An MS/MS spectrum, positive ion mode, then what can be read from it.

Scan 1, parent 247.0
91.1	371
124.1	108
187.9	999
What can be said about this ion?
Reads as inorganic or metal-containing ion. This scan alone may not settle the call. Estimated probability 0.77. Observed at 11.0 min.

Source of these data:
Mass spectrometer: ABI Sciex 5600 TripleTOF
Sample metadata: run type: standard; chromatography: Reversed phase; ACQUITY UPLC BEH C18 (100 x 2.1mm,1.7um); material: Blood (serum)
Study: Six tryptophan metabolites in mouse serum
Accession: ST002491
